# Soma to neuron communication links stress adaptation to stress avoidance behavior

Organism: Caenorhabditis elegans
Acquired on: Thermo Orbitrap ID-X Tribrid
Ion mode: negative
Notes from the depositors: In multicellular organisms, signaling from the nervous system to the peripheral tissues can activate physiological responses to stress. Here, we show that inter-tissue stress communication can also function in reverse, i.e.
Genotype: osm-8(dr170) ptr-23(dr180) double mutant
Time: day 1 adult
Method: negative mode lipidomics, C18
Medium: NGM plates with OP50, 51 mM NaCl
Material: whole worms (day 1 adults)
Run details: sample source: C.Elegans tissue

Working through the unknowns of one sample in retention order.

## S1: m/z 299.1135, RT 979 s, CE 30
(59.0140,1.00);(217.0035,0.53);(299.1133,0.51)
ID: Ion formula probably C14H19O7-. A better scan would help confirm this. The spectrum may be mixed.

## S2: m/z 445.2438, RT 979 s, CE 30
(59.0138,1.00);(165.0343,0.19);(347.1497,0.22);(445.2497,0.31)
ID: Ion formula probably C22H37O9-. A better scan would help confirm this. The spectrum may be mixed.

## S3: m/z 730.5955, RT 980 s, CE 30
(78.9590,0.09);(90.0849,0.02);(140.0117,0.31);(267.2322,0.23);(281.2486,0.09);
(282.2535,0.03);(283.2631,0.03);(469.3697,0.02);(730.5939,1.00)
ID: Probably PE-Cer 39:1;O2, C41H83N2O6P, as [M-H]-. What was isolated is the M+1 isotope of that ion.

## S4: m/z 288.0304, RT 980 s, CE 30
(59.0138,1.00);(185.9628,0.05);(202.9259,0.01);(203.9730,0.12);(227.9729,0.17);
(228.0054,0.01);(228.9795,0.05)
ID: Formula candidates: C7H15NO7PS- (score 0.08, explains 81%). The spectrum may be mixed.

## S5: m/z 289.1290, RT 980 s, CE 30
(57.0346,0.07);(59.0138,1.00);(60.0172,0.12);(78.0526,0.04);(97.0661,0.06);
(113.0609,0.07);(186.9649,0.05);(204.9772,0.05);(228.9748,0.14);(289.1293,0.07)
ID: Ion formula probably C13H21O7-. A better scan would help confirm this. The spectrum may be mixed.

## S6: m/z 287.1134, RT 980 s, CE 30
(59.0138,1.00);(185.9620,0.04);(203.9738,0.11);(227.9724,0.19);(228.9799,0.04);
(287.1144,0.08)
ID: Ion formula probably C13H19O7-. The spectrum may be mixed.

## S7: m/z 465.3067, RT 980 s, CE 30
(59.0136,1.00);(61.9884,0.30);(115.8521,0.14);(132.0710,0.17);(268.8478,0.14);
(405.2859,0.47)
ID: Losses from the precursor: C2H4O2 to 405.2859.

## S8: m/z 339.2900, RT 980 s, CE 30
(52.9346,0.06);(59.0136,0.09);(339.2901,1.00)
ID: Ion formula probably C21H39O3-. A better scan would help confirm this. The spectrum may be mixed.

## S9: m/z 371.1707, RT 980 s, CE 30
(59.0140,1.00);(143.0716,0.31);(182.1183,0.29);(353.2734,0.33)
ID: Assigned ions: 143.0716 C7H11O3-, 59.0140 C2H3O2-. Ion formula probably C18H27O8-. The spectrum may be mixed.

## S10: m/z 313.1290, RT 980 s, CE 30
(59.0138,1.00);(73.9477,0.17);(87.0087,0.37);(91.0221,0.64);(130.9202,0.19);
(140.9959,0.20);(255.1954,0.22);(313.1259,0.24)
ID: Composition C15H21O7-; not identified further. This ion alone may not settle the call. The spectrum may be mixed.

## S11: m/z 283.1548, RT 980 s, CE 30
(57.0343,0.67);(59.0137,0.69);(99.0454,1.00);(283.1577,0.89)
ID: Peaks explained: 99.0454 C5H7O2-, 59.0137 C2H3O2-, 57.0343 C3H5O-. Likely formula C15H24O5 ([M-H]-, ion C15H23O5-). The spectrum may be mixed.

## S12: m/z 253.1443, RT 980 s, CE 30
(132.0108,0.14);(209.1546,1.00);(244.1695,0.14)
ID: Losses from the precursor: CO2 to 209.1546. Likely formula C14H22O4 ([M-H]-, ion C14H21O4-). The spectrum may be mixed.
Possible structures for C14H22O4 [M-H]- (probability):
- C=C1C(=O)OC(CCCCCCCC)C1C(=O)O, p=26%
- 4-methyl-2-octyl-5-oxo-2H-furan-3-carboxylic acid, CCCCCCCCC1OC(=O)C(C)=C1C(=O)O, p=3%
- something else, p=71%

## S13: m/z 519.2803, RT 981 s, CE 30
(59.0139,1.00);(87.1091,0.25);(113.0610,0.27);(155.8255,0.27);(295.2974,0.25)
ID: Ion formula probably C25H43O11-. A better scan would help confirm this. The spectrum may be mixed.

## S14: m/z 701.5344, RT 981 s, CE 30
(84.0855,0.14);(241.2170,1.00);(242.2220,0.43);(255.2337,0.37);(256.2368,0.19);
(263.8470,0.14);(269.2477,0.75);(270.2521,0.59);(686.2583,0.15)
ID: Ion formula probably C43H73O7-. A better scan would help confirm this.

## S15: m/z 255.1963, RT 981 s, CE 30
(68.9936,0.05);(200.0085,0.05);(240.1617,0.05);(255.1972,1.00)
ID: Composition C15H27O3-; not identified further. A better scan would help confirm this. The spectrum may be mixed.

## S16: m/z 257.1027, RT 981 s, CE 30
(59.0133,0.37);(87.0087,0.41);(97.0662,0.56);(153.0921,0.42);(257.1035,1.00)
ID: Fragments: 153.0921 C9H13O2-, 97.0662 C6H9O-, 87.0087 C3H3O3-, 59.0133 C2H3O2-. Likely formula C12H18O6 ([M-H]-, ion C12H17O6-). The spectrum may be mixed.

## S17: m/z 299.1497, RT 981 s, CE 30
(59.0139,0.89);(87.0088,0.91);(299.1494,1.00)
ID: Main product ions: 87.0088 C3H3O3-, 59.0139 C2H3O2-. Ion formula probably C15H23O6-. The spectrum may be mixed.

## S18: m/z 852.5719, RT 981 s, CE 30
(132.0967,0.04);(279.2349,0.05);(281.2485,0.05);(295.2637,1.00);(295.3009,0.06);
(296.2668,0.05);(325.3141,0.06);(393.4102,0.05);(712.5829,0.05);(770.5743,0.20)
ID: Ion formula probably C45H84NNaO10P-. This ion alone may not settle the call.

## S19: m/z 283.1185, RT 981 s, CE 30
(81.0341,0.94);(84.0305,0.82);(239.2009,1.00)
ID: Ion formula probably C14H19O6-. A better scan would help confirm this. The spectrum may be mixed.

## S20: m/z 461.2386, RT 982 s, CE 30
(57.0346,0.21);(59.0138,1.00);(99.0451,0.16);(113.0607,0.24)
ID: Ion formula probably C22H37O10-. The spectrum may be mixed.

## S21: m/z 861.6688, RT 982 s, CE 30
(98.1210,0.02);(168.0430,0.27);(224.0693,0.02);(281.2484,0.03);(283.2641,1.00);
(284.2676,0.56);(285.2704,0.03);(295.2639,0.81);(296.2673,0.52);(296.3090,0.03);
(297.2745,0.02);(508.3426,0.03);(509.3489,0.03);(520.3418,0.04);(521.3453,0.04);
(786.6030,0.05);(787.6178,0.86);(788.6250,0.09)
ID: Likely formula C45H91N2O7P ([M+CH3COO]-, ion C47H94N2O9P-). A better scan would help confirm this. The spectrum may be mixed.

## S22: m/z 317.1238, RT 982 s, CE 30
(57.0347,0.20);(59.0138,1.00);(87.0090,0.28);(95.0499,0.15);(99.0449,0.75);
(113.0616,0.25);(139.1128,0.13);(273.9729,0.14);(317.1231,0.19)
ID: Peaks explained: 99.0449 C5H7O2-, 87.0090 C3H3O3-, 59.0138 C2H3O2-. Ion formula probably C14H21O8-. The spectrum may be mixed.

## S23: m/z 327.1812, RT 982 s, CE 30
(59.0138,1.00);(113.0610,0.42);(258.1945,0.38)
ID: Assigned ions: 113.0610 C6H9O2-, 59.0138 C2H3O2-. Ion formula probably C17H27O6-. The spectrum may be mixed.

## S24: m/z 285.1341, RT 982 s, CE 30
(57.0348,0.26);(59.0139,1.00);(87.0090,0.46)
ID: Likely formula C14H22O6 ([M-H]-, ion C14H21O6-). The spectrum may be mixed.

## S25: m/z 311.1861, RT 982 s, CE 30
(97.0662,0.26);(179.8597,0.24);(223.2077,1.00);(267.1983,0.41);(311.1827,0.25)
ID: Composition C17H27O5-; not identified further. The spectrum may be mixed.
